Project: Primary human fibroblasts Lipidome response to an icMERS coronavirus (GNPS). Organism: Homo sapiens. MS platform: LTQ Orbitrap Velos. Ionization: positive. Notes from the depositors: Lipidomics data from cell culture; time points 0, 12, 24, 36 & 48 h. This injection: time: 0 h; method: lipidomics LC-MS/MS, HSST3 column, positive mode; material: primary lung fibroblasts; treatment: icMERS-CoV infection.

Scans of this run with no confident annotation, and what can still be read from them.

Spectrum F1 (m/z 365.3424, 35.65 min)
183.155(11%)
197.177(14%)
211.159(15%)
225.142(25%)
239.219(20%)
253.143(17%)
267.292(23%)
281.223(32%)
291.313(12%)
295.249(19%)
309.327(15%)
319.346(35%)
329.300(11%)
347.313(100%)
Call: The ion is C24H45O2+. A better scan would help confirm this. Much of the strong signal is not assigned to this ion.

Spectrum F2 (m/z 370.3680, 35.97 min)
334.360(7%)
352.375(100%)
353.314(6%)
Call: Ion formula probably C23H48NO2+. This ion alone may not settle the call. Much of the strong signal is not assigned to this ion.

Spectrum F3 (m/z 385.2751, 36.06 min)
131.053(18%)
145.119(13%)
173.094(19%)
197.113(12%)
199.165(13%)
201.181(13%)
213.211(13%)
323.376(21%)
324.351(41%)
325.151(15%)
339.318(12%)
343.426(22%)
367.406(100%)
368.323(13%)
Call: The ion is C25H37O3+. A better scan would help confirm this. Much of the strong signal is not assigned to this ion.

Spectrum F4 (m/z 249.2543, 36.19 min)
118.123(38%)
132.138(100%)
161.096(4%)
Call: Low-mass fragments fit 132.138 C7H18NO+, 118.123 C6H16NO+.

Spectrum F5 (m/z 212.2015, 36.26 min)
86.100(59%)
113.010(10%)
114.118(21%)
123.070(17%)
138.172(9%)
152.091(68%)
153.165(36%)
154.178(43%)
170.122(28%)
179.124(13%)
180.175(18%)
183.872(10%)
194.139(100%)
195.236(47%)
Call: Ion formula probably C13H26NO+. A better scan would help confirm this. Much of the strong signal is not assigned to this ion.

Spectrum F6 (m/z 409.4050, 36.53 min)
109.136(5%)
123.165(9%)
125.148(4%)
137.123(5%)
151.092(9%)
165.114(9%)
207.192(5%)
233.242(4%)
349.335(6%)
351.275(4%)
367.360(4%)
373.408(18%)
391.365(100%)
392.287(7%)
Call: The ion is C27H53O2+. A better scan would help confirm this. Much of the strong signal is not assigned to this ion.

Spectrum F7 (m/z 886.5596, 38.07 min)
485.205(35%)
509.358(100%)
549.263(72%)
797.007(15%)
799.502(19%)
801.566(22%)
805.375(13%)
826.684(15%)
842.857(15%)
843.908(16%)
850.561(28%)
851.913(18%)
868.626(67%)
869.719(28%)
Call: Ion formula probably C50H81NO10P+. This ion alone may not settle the call.

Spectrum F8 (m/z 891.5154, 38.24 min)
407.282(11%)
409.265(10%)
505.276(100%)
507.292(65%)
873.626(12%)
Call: Ion formula probably C50H77NaO10P+. A better scan would help confirm this.
